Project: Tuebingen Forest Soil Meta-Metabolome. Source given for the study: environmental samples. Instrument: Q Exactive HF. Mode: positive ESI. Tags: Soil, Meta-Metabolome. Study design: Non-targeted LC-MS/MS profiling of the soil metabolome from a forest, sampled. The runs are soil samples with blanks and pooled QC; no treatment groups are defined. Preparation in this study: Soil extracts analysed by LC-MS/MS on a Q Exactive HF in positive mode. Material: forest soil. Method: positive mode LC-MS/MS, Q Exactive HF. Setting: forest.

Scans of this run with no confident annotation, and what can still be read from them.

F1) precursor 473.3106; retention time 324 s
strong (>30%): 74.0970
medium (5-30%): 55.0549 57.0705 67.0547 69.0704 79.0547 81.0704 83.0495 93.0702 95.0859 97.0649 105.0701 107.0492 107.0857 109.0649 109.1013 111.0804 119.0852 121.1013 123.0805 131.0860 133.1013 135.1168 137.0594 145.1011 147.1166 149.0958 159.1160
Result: By mass alone: 149.0958 C10H13O+, 123.0805 C8H11O+, 119.0852 C9H11+, 111.0804 C7H11O+, 109.1013 C8H13+, 109.0649 C7H9O+, 107.0857 C8H11+, 107.0492 C7H7O+, 105.0701 C8H9+, 97.0649 C6H9O+, 95.0859 C7H11+, 93.0702 C7H9+, 83.0495 C5H7O+, 79.0547 C6H7+, 74.0970 C4H12N+, 69.0704 C5H9+, 67.0547 C5H7+.

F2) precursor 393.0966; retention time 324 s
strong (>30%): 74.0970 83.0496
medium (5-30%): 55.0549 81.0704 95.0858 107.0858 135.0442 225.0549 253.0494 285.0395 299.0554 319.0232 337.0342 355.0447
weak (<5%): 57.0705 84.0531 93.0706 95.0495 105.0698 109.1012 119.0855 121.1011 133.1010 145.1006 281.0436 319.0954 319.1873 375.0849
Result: Ion formula probably C22H17O7+. Confidence 0.84.
Peak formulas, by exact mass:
299.0554: C16H11O6+
285.0395: C15H9O6+
253.0494: C15H9O4+
225.0549: C14H9O3+
135.0442: C8H7O2+
93.0706: C7H9+
83.0496: C5H7O+
81.0704: C6H9+
55.0549: C4H7+

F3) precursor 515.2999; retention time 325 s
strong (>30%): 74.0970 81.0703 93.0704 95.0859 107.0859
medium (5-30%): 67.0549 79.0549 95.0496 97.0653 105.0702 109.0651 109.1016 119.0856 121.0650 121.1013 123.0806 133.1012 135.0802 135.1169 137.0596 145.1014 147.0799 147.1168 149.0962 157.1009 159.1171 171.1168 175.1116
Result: Ion formula probably C30H43O7+. Confidence 0.82.
Peak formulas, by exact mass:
175.1116: C12H15O+
171.1168: C13H15+
157.1009: C12H13+
149.0962: C10H13O+
147.0799: C10H11O+
137.0596: C8H9O2+
135.0802: C9H11O+
123.0806: C8H11O+
121.0650: C8H9O+
119.0856: C9H11+
109.1016: C8H13+
109.0651: C7H9O+
107.0859: C8H11+
105.0702: C8H9+
97.0653: C6H9O+
95.0859: C7H11+
95.0496: C6H7O+
93.0704: C7H9+
81.0703: C6H9+
79.0549: C6H7+
67.0549: C5H7+

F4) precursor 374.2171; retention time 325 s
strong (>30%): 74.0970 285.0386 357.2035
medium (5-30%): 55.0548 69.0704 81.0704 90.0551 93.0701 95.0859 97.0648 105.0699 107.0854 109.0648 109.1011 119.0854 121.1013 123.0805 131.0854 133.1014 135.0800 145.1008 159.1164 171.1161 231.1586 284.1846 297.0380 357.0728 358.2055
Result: Ion formula probably C18H32NO7+. This spectrum alone may not be enough to confirm it. Confidence 0.62.
Peak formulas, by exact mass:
231.1586: C12H23O4+
171.1161: C13H15+
135.0800: C9H11O+
123.0805: C8H11O+
119.0854: C9H11+
109.1011: C8H13+
109.0648: C7H9O+
107.0854: C8H11+
105.0699: C8H9+
97.0648: C6H9O+
95.0859: C7H11+
93.0701: C7H9+
81.0704: C6H9+
69.0704: C5H9+
55.0548: C4H7+

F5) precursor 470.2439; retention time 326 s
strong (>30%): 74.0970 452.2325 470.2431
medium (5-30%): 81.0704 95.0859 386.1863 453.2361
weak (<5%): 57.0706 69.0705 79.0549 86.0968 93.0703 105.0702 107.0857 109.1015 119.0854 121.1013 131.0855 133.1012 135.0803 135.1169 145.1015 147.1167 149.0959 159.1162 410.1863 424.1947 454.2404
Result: By mass alone: 119.0854 C9H11+, 109.1015 C8H13+, 107.0857 C8H11+, 95.0859 C7H11+, 93.0703 C7H9+, 86.0968 C5H12N+, 81.0704 C6H9+, 74.0970 C4H12N+.

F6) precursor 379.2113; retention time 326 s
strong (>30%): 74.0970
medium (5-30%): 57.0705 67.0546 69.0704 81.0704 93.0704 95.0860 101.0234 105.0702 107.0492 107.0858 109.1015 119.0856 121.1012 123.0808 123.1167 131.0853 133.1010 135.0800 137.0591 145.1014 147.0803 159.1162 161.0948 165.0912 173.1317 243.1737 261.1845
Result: Likely formula C21H30O6 ([M+H]+, ion C21H31O6+). Confidence 0.76.
Peak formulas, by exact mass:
261.1845: C17H25O2+
243.1737: C17H23O+
173.1317: C13H17+
165.0912: C10H13O2+
147.0803: C10H11O+
137.0591: C8H9O2+
135.0800: C9H11O+
123.0808: C8H11O+
119.0856: C9H11+
109.1015: C8H13+
107.0858: C8H11+
107.0492: C7H7O+
105.0702: C8H9+
101.0234: C4H5O3+
95.0860: C7H11+
93.0704: C7H9+
81.0704: C6H9+
69.0704: C5H9+
67.0546: C5H7+
57.0705: C4H9+

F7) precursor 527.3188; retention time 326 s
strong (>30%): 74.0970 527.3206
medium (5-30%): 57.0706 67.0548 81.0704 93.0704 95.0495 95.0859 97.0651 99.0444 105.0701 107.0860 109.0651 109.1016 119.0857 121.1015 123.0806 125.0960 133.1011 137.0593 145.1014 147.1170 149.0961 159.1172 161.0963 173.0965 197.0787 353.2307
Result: By mass alone: 149.0961 C10H13O+, 125.0960 C8H13O+, 123.0806 C8H11O+, 119.0857 C9H11+, 109.1016 C8H13+, 109.0651 C7H9O+, 107.0860 C8H11+, 105.0701 C8H9+, 99.0444 C5H7O2+, 97.0651 C6H9O+, 95.0859 C7H11+, 95.0495 C6H7O+, 93.0704 C7H9+, 81.0704 C6H9+.

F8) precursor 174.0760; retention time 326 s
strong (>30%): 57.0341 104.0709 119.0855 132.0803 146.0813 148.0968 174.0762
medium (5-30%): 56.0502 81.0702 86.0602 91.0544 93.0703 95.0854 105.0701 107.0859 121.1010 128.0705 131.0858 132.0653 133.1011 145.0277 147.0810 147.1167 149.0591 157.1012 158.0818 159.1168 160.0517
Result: Ion formula C7H12NO4+; adduct and structure open.

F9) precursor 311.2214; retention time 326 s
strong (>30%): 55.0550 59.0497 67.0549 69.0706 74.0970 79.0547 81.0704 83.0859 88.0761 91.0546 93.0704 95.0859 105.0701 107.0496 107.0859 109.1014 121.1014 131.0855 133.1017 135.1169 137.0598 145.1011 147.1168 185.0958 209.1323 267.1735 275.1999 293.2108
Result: Ion formula C18H31O4+; adduct and structure open. Confidence 0.99.
Peak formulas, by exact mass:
293.2108: C18H29O3+
275.1999: C18H27O2+
209.1323: C16H17+
137.0598: C8H9O2+
109.1014: C8H13+
107.0859: C8H11+
107.0496: C7H7O+
105.0701: C8H9+
95.0859: C7H11+
93.0704: C7H9+
91.0546: C7H7+
83.0859: C6H11+
81.0704: C6H9+
79.0547: C6H7+
69.0706: C5H9+
67.0549: C5H7+
59.0497: C3H7O+
55.0550: C4H7+
Chance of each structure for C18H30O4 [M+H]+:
Sterebin A, CC(=O)C=CC1C(C)(O)C(O)C(O)C2C(C)(C)CCCC21C (0.27)
other (0.73)

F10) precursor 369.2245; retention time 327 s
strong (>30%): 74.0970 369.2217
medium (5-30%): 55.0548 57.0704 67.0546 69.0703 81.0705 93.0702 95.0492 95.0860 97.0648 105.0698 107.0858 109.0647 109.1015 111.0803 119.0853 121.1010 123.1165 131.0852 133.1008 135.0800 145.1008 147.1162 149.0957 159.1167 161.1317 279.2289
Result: Likely formula C18H34O6 ([M+Na]+, ion C18H34NaO6+). This ion alone may not settle the call. Confidence 0.89.
Peak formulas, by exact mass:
369.2217: C18H34NaO6+ (precursor)
279.2289: C16H32NaO2+
161.1317: C12H17+
149.0957: C10H13O+
135.0800: C9H11O+
119.0853: C9H11+
111.0803: C7H11O+
109.1015: C8H13+
109.0647: C7H9O+
107.0858: C8H11+
105.0698: C8H9+
97.0648: C6H9O+
95.0860: C7H11+
95.0492: C6H7O+
93.0702: C7H9+
81.0705: C6H9+
69.0703: C5H9+
67.0546: C5H7+
57.0704: C4H9+
55.0548: C4H7+

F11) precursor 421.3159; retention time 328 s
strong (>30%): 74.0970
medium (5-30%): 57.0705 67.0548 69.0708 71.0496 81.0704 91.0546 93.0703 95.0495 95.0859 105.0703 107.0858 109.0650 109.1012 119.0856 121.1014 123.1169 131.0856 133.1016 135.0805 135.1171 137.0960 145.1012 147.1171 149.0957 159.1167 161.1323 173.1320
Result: By mass alone: 161.1323 C12H17+, 137.0960 C9H13O+, 135.0805 C9H11O+, 119.0856 C9H11+, 109.1012 C8H13+, 109.0650 C7H9O+, 107.0858 C8H11+, 105.0703 C8H9+, 95.0859 C7H11+, 95.0495 C6H7O+, 93.0703 C7H9+, 91.0546 C7H7+, 81.0704 C6H9+, 71.0496 C4H7O+.

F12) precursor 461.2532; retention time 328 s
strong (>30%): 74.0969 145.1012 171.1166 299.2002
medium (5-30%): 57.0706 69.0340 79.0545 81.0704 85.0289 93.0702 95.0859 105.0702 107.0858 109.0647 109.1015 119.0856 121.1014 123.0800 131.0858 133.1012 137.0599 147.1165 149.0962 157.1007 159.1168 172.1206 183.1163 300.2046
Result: Ion formula probably C26H37O7+. Confidence 0.81.
Peak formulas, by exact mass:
299.2002: C20H27O2+
183.1163: C14H15+
171.1166: C13H15+
157.1007: C12H13+
149.0962: C10H13O+
137.0599: C8H9O2+
123.0800: C8H11O+
119.0856: C9H11+
109.1015: C8H13+
109.0647: C7H9O+
107.0858: C8H11+
105.0702: C8H9+
95.0859: C7H11+
93.0702: C7H9+
85.0289: C4H5O2+
81.0704: C6H9+
79.0545: C6H7+
69.0340: C4H5O+
57.0706: C4H9+

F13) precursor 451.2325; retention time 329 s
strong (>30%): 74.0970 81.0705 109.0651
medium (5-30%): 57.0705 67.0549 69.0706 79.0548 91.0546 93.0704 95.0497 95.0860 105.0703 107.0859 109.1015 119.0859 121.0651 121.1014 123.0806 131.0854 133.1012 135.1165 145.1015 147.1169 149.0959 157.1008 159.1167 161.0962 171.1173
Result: By mass alone: 171.1173 C13H15+, 157.1008 C12H13+, 149.0959 C10H13O+, 123.0806 C8H11O+, 121.0651 C8H9O+, 119.0859 C9H11+, 109.1015 C8H13+, 109.0651 C7H9O+, 107.0859 C8H11+, 105.0703 C8H9+, 95.0860 C7H11+, 93.0704 C7H9+, 91.0546 C7H7+.

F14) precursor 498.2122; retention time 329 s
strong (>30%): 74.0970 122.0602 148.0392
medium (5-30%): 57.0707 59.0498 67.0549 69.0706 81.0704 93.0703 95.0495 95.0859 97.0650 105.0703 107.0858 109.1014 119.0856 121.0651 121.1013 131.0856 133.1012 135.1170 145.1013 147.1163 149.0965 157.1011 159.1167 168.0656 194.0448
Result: By mass alone: 168.0656 C8H10NO3+, 157.1011 C12H13+, 149.0965 C10H13O+, 148.0392 C8H6NO2+, 122.0602 C7H8NO+, 121.0651 C8H9O+, 119.0856 C9H11+, 109.1014 C8H13+, 107.0858 C8H11+, 105.0703 C8H9+, 97.0650 C6H9O+, 95.0859 C7H11+, 95.0495 C6H7O+, 93.0703 C7H9+, 81.0704 C6H9+.

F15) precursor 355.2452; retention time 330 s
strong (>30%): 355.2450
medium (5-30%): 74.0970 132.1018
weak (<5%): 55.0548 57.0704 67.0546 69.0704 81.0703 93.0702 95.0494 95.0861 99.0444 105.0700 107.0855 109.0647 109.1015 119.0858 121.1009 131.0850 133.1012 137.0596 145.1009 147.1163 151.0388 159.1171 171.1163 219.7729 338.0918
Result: Likely formula C18H36O5 ([M+Na]+, ion C18H36NaO5+). Likely class: Fatty Acyls. This ion alone may not settle the call. Confidence 0.91.
Peak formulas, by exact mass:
355.2450: C18H36NaO5+ (precursor)
171.1163: C13H15+
137.0596: C8H9O2+
119.0858: C9H11+
109.1015: C8H13+
109.0647: C7H9O+
107.0855: C8H11+
105.0700: C8H9+
99.0444: C5H7O2+
95.0861: C7H11+
95.0494: C6H7O+
93.0702: C7H9+
81.0703: C6H9+
69.0704: C5H9+
67.0546: C5H7+
57.0704: C4H9+
55.0548: C4H7+
